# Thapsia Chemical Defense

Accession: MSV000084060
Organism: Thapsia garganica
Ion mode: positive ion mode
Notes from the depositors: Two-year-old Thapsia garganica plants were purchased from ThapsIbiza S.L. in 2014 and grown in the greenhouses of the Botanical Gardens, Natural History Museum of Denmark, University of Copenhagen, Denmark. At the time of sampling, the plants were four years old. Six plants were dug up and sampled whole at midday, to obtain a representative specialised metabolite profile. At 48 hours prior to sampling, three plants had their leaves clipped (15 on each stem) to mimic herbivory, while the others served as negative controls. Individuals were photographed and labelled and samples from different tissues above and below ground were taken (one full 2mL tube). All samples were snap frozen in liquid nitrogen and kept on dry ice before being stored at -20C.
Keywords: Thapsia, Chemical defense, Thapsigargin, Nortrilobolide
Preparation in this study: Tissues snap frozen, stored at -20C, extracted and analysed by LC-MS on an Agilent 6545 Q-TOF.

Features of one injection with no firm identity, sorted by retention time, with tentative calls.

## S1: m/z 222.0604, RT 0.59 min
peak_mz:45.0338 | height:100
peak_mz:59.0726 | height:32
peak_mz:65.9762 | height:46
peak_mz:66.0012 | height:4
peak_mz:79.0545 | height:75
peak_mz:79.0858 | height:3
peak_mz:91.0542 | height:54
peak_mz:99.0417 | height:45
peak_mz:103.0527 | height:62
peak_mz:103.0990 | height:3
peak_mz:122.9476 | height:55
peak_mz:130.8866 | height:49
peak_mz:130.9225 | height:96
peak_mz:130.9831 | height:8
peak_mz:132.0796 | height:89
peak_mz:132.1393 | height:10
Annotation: Best ion formula, uncertain: C7H12NO7+. A better scan would help confirm this. Much of the strong signal is not assigned to this ion.

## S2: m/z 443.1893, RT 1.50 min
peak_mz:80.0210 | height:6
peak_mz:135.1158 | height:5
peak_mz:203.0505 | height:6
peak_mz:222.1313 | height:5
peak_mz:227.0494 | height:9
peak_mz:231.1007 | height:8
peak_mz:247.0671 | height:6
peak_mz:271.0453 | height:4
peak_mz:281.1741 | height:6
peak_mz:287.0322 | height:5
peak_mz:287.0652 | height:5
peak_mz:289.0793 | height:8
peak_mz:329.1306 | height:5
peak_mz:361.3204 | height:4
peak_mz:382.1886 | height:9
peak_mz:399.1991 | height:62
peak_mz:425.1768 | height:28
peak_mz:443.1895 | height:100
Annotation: Precursor loses H2O to 425.1768, CO2 to 399.1991.

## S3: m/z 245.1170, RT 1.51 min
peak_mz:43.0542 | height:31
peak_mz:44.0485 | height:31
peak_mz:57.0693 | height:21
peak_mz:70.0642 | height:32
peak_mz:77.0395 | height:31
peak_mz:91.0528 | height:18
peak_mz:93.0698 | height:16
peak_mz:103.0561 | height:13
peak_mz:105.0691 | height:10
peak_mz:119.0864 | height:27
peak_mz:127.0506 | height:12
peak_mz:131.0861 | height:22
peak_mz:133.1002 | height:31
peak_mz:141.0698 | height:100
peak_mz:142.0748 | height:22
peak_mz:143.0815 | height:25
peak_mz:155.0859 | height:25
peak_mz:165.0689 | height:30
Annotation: By mass alone: 155.0859 C12H11+, 141.0698 C11H9+, 133.1002 C10H13+, 131.0861 C10H11+, 119.0864 C9H11+, 105.0691 C8H9+, 93.0698 C7H9+, 77.0395 C6H5+, 70.0642 C4H8N+, 57.0693 C4H9+, 44.0485 C2H6N+, 43.0542 C3H7+. Possible markers: 70.0642 (proline immonium).

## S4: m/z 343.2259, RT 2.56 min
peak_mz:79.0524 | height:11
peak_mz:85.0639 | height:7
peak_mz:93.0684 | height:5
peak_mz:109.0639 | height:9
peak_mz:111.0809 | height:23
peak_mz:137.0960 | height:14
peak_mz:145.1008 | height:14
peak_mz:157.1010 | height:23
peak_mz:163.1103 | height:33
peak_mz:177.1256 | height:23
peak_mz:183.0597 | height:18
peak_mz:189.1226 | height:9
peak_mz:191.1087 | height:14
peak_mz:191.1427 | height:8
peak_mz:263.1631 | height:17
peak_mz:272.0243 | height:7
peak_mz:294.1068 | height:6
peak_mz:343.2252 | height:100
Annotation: Ion C22H31O3+, likely [M+H]+ of C22H30O3; structure open.
Peaks:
- 85.0639 = C5H9O+
- 109.0639 = C7H9O+
- 111.0809 = C7H11O+
- 137.0960 = C9H13O+
- 145.1008 = C11H13+
- 157.1010 = C12H13+
- 163.1103 = C11H15O+
- 177.1256 = C12H17O+
- 191.1427 = C13H19O+
- 263.1631 = C16H23O3+ (C6H8 lost)
- 343.2252 = C22H31O3+ (precursor)
Candidates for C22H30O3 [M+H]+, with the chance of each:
- 6alpha-Methylpregn-4-ene-3,11,20-trione, CC(=O)C1CCC2C3CC(C)C4=CC(=O)CCC4(C)C3C(=O)CC12C, p=40%
- 2alpha-Methylpregn-4-ene-3,11,20-trione, CC(=O)C1CCC2C3CCC4=CC(=O)C(C)CC4(C)C3C(=O)CC12C, p=17%
- COC1=CC2=CCC3C(C(=O)CC4(C)C(C(C)=O)CCC34)C2(C)CC1, p=10%
- CC(=O)C1CCC2C3CCC4=CC(=O)CCC4(C)C3(C)C(=O)CC12C, p=8%
- C=C1C2=C(OC)C(=O)CCC2(C)C2CCC3(C)C(=O)CCC3C2C1C, p=6%
- none of these, p=19%

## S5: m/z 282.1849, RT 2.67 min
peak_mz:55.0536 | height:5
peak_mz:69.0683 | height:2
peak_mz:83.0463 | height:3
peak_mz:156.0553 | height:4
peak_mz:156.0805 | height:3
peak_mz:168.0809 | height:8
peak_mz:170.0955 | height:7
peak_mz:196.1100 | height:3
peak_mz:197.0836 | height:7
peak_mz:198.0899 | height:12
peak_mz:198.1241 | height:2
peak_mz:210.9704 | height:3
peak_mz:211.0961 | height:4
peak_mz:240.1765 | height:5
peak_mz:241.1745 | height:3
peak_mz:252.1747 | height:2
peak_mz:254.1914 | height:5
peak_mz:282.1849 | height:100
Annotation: Ion C19H24NO+, likely [M+H]+ of C19H23NO; structure open.
Peaks:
- 55.0536 = C4H7+
- 156.0553 = C11H8O+•
- 156.0805 = C11H10N+
- 168.0809 = C12H10N+
- 170.0955 = C12H12N+
- 197.0836 = C13H11NO+•
- 198.0899 = C13H12NO+ (C6H12 lost)
- 252.1747 = C18H22N+ (CH2O lost)
- 254.1914 = C18H24N+ (CO lost)
- 282.1849 = C19H24NO+ (precursor)

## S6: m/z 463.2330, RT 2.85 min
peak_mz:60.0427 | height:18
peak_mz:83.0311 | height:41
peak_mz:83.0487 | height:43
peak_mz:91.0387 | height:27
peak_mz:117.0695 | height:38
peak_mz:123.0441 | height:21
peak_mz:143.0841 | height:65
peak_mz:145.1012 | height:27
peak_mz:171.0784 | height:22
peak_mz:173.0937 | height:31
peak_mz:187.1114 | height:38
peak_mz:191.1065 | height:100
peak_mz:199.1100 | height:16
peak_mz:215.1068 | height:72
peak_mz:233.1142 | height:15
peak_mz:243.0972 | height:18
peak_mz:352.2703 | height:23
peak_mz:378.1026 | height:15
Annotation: Best ion formula, uncertain: C25H35O8+.
Peaks:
- 83.0487 = C5H7O+
- 91.0387 = C3H7O3+
- 117.0695 = C9H9+
- 123.0441 = C7H7O2+
- 143.0841 = C11H11+
- 145.1012 = C11H13+
- 187.1114 = C13H15O+
- 191.1065 = C12H15O2+
- 199.1100 = C14H15O+
- 215.1068 = C14H15O2+

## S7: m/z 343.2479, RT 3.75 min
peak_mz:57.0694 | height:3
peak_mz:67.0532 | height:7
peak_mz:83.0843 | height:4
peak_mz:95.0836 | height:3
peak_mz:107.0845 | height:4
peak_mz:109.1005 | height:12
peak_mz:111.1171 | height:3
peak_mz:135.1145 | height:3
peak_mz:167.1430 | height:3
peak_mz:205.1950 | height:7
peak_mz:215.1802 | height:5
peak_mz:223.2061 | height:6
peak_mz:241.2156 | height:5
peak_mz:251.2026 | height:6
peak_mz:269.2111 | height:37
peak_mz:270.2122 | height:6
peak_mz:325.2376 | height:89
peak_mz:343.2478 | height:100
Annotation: Ion C19H35O5+, likely [M+H]+ of C19H34O5; structure open.
Peaks:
- 67.0532 = C5H7+
- 83.0843 = C6H11+
- 107.0845 = C8H11+
- 109.1005 = C8H13+
- 205.1950 = C15H25+
- 215.1802 = C16H23+
- 223.2061 = C15H27O+
- 241.2156 = C15H29O2+
- 269.2111 = C16H29O3+ (C3H6O2 lost)
- 325.2376 = C19H33O4+ (H2O lost)
- 343.2478 = C19H35O5+ (precursor)
Candidates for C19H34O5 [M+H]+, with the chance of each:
- 2-(hydroxymethyl)-1,4-dioxacycloicosane-5,20-dione, O=C1CCCCCCCCCCCCCCC(=O)OC(CO)CO1, p=14%
- 3-hydroxy-1,5-dioxacyclohenicosane-6,21-dione, O=C1CCCCCCCCCCCCCCC(=O)OCC(O)CO1, p=5%
- none of these, p=81%

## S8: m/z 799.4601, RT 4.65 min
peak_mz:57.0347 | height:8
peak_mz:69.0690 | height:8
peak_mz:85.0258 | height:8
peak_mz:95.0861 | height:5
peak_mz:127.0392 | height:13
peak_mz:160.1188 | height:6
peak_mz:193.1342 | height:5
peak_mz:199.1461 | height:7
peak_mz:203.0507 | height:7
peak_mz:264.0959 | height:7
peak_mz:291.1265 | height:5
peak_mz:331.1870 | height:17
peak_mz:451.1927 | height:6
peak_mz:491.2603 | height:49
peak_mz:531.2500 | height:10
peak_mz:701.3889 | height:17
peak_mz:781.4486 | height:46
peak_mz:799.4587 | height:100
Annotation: Ion C43H68NaO12+, likely [M+Na]+ of C43H68O12; structure open. A better scan would help confirm this.
Peaks:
- 69.0690 = C5H9+
- 85.0258 = C2H6NaO2+
- 95.0861 = C7H11+
- 127.0392 = C6H7O3+
- 203.0507 = C6H12NaO6+
- 264.0959 = C12H17NaO5+•
- 781.4486 = C43H66NaO11+ (H2O lost)
- 799.4587 = C43H68NaO12+ (precursor)

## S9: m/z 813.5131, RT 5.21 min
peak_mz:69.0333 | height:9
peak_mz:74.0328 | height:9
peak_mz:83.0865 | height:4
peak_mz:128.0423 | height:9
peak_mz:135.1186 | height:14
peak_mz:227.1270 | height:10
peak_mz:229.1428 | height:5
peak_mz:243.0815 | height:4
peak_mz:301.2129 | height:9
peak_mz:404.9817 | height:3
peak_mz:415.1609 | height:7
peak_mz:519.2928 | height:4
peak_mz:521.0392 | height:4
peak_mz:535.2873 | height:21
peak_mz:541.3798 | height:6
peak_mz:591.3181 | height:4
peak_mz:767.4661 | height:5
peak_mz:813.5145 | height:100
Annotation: Precursor loses C2H6O to 767.4661. By mass alone: 83.0865 C6H11+.

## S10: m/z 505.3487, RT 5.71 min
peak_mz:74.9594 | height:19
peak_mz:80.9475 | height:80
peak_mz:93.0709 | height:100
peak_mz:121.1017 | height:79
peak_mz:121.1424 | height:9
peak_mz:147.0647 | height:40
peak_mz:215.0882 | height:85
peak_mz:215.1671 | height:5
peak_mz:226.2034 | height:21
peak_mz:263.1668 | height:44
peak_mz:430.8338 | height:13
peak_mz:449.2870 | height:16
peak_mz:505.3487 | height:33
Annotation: Best ion formula, uncertain: C30H49O6+. A better scan would help confirm this.

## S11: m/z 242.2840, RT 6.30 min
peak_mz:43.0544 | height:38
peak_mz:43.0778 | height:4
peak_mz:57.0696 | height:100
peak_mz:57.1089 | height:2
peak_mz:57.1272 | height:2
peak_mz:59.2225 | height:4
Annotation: Ion formula C16H36N+; adduct and structure open. Likely class: Organonitrogen compounds.
Peaks:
- 43.0544 = C3H7+
- 57.0696 = C4H9+

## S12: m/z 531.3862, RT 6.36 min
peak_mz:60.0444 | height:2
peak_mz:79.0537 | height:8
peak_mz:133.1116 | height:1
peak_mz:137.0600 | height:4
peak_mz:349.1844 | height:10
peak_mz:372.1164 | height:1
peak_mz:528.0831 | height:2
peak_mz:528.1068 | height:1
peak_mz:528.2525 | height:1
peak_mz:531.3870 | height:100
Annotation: By mass alone: 79.0537 C6H7+, 60.0444 C2H6NO+.

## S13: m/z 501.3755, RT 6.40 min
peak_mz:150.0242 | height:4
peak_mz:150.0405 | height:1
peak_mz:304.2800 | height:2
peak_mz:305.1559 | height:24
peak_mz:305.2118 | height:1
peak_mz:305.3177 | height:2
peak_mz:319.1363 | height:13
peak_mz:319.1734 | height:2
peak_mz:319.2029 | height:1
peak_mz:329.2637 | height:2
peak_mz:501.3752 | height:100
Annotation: Best ion formula, uncertain: C26H54NaO7+.
Peaks:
- 305.1559 = C12H26NaO7+
- 319.1734 = C13H28NaO7+
- 501.3752 = C26H54NaO7+ (precursor)
Candidates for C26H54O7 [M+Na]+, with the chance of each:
- 3,6,9,12,15,18-Hexaoxadotriacontan-1-ol, CCCCCCCCCCCCCCOCCOCCOCCOCCOCCOCCO, p=46%
- none of these, p=54%

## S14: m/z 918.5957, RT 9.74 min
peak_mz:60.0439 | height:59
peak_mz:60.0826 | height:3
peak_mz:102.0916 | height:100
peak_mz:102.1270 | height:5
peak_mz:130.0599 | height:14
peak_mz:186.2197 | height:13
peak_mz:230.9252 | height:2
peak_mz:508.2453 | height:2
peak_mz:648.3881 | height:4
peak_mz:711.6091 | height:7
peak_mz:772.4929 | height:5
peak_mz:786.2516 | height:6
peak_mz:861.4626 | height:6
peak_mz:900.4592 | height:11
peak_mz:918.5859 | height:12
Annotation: By mass alone: 102.1270 C6H16N+, 102.0916 C5H12NO+, 60.0439 C2H6NO+.
